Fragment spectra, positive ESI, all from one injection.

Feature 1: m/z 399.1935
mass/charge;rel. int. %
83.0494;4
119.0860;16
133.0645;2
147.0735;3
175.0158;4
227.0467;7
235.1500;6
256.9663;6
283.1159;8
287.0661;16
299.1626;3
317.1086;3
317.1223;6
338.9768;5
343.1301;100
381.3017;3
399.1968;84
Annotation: Mass differences fit C4H8 to 343.1301. Small ions: 119.0860 C9H11+. No formula scored well. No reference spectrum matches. Eluted at 53 s.

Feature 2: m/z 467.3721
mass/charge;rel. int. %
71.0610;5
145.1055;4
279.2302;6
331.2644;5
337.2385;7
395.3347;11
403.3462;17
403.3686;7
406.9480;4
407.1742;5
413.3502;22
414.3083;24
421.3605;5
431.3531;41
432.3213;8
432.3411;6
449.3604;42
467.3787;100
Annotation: Mass differences fit H2O to 449.3604. Small ions: 71.0610 C3H7N2+. No formula scored well. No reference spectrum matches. Eluted at 79 s.

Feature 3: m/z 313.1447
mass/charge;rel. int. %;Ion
59.0607;2;
91.0543;73;C7H7+
121.0207;3;
149.0232;100;C8H5O3+
205.0858;35;C12H13O3+
239.0598;2;
253.1362;2;
277.1785;3;
278.1887;5;
281.2389;3;
295.2014;5;
295.2147;2;
295.2703;5;
313.1414;47;precursor
Annotation: [M+H]+ of C19H20O4; probably Benzyl butyl phthalate, CCCCOC(=O)c1ccccc1C(=O)OCc1ccccc1 or a near isomer. Likely class: Benzene and substituted derivatives. Eluted at 92 s.
Candidates for C19H20O4 [M+H]+, with the chance of each: Benzyl butyl phthalate, CCCCOC(=O)c1ccccc1C(=O)OCc1ccccc1 0.44; something else 0.56

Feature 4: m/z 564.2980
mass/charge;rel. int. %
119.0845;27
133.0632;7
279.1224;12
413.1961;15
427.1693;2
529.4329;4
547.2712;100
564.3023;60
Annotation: Mass differences fit NH3 to 547.2712. No formula scored well. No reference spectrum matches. Eluted at 85 s.

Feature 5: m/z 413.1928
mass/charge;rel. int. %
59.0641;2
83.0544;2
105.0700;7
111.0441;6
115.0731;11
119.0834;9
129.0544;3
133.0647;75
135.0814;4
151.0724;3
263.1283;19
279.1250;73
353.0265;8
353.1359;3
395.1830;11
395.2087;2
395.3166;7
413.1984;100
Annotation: Mass differences fit H2O to 395.1830. Small ions: 135.0814 C9H11O+, 105.0700 C8H9+. No formula scored well. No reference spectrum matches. Eluted at 54 s.

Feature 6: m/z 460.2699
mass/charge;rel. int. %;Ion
119.0860;2;
133.0646;59;C9H9O+
135.0816;6;
141.0918;4;C8H13O2+
159.1173;2;
177.1256;5;
187.1129;2;
231.1009;16;C14H15O3+
233.1177;16;C14H17O3+
249.1122;100;C14H17O4+
275.1619;2;
291.1603;15;C17H23O4+
309.1705;29;C17H25O5+
383.1870;5;C23H27O5+ (loss of C3H11NO)
387.1937;3;
419.1856;2;
425.2354;19;
460.2683;22;precursor
Annotation: C26H38NO6+; most likely C26H34O6 as [M+NH4]+. No structure assigned. Eluted at 77 s.

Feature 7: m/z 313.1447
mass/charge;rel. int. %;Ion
65.0396;3;
91.0546;79;C7H7+
149.0227;100;C8H5O3+
205.0851;31;C12H13O3+
239.0697;5;C15H11O3+ (loss of C4H10O)
313.1431;50;precursor
Annotation: [M+H]+ of C19H20O4; probably Benzyl butyl phthalate, CCCCOC(=O)c1ccccc1C(=O)OCc1ccccc1 or a near isomer. Likely class: Benzene and substituted derivatives. Eluted at 67 s.
Candidates for C19H20O4 [M+H]+, with the chance of each: Benzyl butyl phthalate, CCCCOC(=O)c1ccccc1C(=O)OCc1ccccc1 0.45; something else 0.55

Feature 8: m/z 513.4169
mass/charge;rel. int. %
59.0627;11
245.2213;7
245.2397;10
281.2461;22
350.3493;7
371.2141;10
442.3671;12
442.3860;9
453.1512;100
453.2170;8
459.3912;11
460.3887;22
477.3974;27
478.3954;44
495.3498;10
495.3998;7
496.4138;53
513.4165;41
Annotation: Tentative composition C30H57O6+. This ion alone may not settle the call. Eluted at 85 s.

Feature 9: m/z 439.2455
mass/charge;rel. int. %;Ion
111.0452;5;
113.0628;2;
117.0704;3;
119.0848;100;C9H11+
133.0643;12;C9H9O+
261.1126;50;C15H17O4+
305.1256;3;
305.1742;6;C18H25O4+
319.1568;2;
338.2030;3;
368.3010;3;
385.3126;3;
403.3245;7;
403.3598;3;
421.2198;4;
421.3276;7;
421.3453;3;
422.3444;4;
Annotation: Tentative composition C27H35O5+. Eluted at 62 s.

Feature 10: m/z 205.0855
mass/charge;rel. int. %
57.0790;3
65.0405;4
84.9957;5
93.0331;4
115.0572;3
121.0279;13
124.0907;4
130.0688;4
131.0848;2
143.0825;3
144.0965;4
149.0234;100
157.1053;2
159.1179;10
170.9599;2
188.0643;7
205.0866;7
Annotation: Mass differences fit C4H8 to 149.0234. Tentative formulas, best first: C12H13O3+ (score 0.64, explains 37%). Assuming C12H13O3+: fragment formulas: 149.0234 C8H5O3+, 121.0279 C7H5O2+, 93.0331 C6H5O+. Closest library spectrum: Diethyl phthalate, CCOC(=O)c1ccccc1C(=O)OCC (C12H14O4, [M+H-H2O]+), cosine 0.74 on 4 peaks; too weak to name it. Eluted at 86 s.

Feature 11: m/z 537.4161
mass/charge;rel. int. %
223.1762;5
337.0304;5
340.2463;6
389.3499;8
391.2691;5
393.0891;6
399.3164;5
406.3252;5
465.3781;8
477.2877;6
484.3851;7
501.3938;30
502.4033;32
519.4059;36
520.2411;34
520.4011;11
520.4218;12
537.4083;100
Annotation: Mass differences fit H2O to 519.4059, 2 H2O to 501.3938. No formula scored well. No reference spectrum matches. Eluted at 73 s.

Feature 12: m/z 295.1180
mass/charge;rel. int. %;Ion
97.0276;9;C5H5O2+
105.0718;11;
107.0838;8;
121.0981;4;
127.0413;9;
133.0651;100;C9H9O+
133.0998;7;
137.1042;3;
149.0257;13;
161.0996;5;
161.1289;3;
162.0951;4;
249.2190;5;
259.2039;3;
277.0999;7;
277.1145;4;
277.2174;48;
295.1186;61;precursor
Annotation: C15H19O6+; most likely C15H18O6 as [M+H]+. No structure assigned. A better scan would help confirm this. Eluted at 38 s.

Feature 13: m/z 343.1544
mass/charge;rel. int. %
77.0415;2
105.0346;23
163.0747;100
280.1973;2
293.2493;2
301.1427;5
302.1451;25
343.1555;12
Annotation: Tentative formulas, best first: C20H23O5+ (score 0.75, explains 45%). Assuming C20H23O5+: assigned ions: 301.1427 C18H21O4+, 163.0747 C10H11O2+, 105.0346 C7H5O+. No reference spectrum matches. Eluted at 61 s.

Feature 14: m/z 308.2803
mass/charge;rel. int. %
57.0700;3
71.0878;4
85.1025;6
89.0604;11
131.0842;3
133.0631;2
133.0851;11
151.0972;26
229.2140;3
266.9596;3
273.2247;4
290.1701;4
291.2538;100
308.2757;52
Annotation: Mass differences fit NH3 to 291.2538. Small ions: 89.0604 C4H9O2+. No formula scored well. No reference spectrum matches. Eluted at 79 s.

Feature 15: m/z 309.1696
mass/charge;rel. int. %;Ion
99.0443;5;C5H7O2+
105.0730;9;
133.0647;100;C9H9O+
151.0761;6;C9H11O2+
151.0969;7;C6H15O4+
157.0931;5;
159.0776;5;
159.1160;27;C12H15+
169.1062;5;
187.1117;15;C13H15O+
201.0948;6;
231.1012;96;C14H15O3+ (loss of C3H10O2)
240.1050;10;
249.1118;52;C14H17O4+ (loss of C3H8O)
291.2391;6;
292.1370;8;
292.2564;43;
309.1713;59;precursor
Annotation: C17H25O5+; most likely C17H24O5 as [M+H]+. No structure assigned. Eluted at 74 s.

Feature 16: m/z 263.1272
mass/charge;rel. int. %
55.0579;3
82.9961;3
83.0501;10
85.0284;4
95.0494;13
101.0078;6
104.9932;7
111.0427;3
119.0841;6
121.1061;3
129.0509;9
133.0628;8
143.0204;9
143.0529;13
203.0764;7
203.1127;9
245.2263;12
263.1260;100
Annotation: Tentative composition C15H19O4+. Eluted at 66 s.

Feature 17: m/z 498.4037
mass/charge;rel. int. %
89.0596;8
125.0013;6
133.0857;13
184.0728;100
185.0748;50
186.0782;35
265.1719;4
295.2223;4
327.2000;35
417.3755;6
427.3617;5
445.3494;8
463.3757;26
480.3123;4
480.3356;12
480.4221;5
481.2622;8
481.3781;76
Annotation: Mass differences fit NH3 to 481.3781. Small ions: 89.0596 C4H9O2+. No formula scored well. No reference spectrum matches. Eluted at 84 s.

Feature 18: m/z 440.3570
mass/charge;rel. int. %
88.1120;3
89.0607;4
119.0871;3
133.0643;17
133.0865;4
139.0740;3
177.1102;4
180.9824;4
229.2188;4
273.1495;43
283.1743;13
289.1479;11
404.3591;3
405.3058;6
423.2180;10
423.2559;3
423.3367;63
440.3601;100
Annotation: Tentative composition C22H50NO7+. This spectrum alone may not be enough to confirm it. Eluted at 72 s.

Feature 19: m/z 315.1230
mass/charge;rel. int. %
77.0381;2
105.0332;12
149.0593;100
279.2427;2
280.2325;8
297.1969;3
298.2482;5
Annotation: Tentative formulas, best first: C18H19O5+ (score 0.80, explains 47%). Top candidate: [M+H]+ of C18H18O5. Assuming C18H19O5+: fragments: 149.0593 C9H9O2+, 105.0332 C7H5O+. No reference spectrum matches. Eluted at 43 s.

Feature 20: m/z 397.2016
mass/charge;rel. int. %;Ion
95.0481;2;
101.0231;4;C4H5O3+
107.0857;8;C8H11+
119.0852;21;C9H11+
129.0534;3;
133.0642;12;C9H9O+
133.0985;2;
135.0801;26;C9H11O+
145.1004;3;C11H13+
149.0954;4;C10H13O+
157.1014;3;C12H13+
171.1150;3;
199.1115;6;C14H15O+
207.1011;26;C12H15O3+
217.1213;3;C14H17O2+
263.1273;31;C15H19O4+
380.3080;2;
397.2028;100;precursor
Annotation: Tentative composition C24H29O5+. Eluted at 69 s.
Candidates for C24H30O6 [M+H-H2O]+, with the chance of each: Dimethyldibenzylidene sorbitol, Cc1ccc(C2OC3COC(c4ccc(C)c(C)c4)OC3C(C(O)CO)O2)cc1C 0.10; Cc1cc(C)cc(C2OC3COC(c4cc(C)cc(C)c4)OC3C(C(O)CO)O2)c1 0.03; something else 0.87

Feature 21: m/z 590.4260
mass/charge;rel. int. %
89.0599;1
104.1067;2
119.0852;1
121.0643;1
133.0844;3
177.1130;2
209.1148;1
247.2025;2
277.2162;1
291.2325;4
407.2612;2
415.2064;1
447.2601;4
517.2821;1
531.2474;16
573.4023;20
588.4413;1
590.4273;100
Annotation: Small ions: 104.1067 C5H14NO+, 89.0599 C4H9O2+. No formula scored well. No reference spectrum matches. Eluted at 80 s.

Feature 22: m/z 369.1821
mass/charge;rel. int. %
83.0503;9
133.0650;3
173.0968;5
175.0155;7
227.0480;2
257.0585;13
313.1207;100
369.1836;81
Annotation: Mass differences fit C4H8 to 313.1207. Tentative formulas, best first: C19H30O5P+ (score 0.52, explains 75%). Top candidate: [M+H]+ of C19H29O5P. Assuming C19H30O5P+: fragments: 313.1207 C15H22O5P+, 257.0585 C11H14O5P+, 175.0155 C6H8O4P+, 173.0968 C12H13O+. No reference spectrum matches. Eluted at 51 s.

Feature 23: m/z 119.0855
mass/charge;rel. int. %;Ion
50.0183;2;
51.0251;4;
59.0542;3;
60.0465;1;
65.0405;12;
77.0401;23;
78.0469;7;C6H6+•
79.0548;5;C6H7+ (loss of C3H4)
89.0426;1;
91.0543;43;C7H7+ (loss of C2H4)
93.0737;1;
102.0469;2;
102.0949;1;
103.0550;10;C8H7+ (loss of CH4)
104.0634;6;
115.0546;9;
117.0714;8;
119.0856;100;precursor
Annotation: Tentative composition C9H11+. Possibly formed in the source. Eluted at 45 s.

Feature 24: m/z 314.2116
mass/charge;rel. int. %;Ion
91.0549;5;C7H7+
117.0690;3;
119.0853;100;C9H11+
149.0247;2;
161.0948;3;
191.1078;3;
235.1479;3;
249.1628;11;C19H21+ (loss of CH7NO2)
261.1613;4;
279.1761;20;C20H23O+ (loss of H2O + NH3)
279.2345;5;
297.2429;8;
314.2127;17;precursor
Annotation: C20H28NO2+; most likely C20H24O2 as [M+NH4]+. No structure assigned. Eluted at 77 s.

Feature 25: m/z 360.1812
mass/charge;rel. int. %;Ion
105.0335;18;C7H5O+
163.0750;100;C10H11O2+
343.1543;25;C20H23O5+ (loss of NH3)
360.1812;8;precursor
Annotation: [M+NH4]+ of C20H22O5; a weak lead is Di(propylene glycol) dibenzoate, CC(COCC(C)OC(=O)c1ccccc1)OC(=O)c1ccccc1 or something close to it. Eluted at 56 s.
Candidates for C20H22O5 [M+NH4]+, with the chance of each: Di(propylene glycol) dibenzoate, CC(COCC(C)OC(=O)c1ccccc1)OC(=O)c1ccccc1 0.40; 3-(3-benzoyloxypropoxy)propyl benzoate, O=C(OCCCOCCCOC(=O)c1ccccc1)c1ccccc1 0.08; 2-(2-benzoyloxypropoxy)propyl benzoate, CC(COC(=O)c1ccccc1)OCC(C)OC(=O)c1ccccc1 0.04; 2-(1-benzoyloxypropan-2-yloxy)propyl benzoate, CC(COC(=O)c1ccccc1)OC(C)COC(=O)c1ccccc1 0.03; something else 0.45

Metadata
Organism: Homo sapiens
Study design: Plasma from patients in an intensive weight management clinic was profiled by untargeted metabolomics. Patients differed in glycemic status (normoglycemic, pre-diabetic, diabetic) and in the presence of neuropathy. The design supports comparing these groups.
Neuropathy: no neuropathy
Method: reversed-phase LC-MS QTOF positive mode
Clinical group: Diabetic
Material: plasma
Study: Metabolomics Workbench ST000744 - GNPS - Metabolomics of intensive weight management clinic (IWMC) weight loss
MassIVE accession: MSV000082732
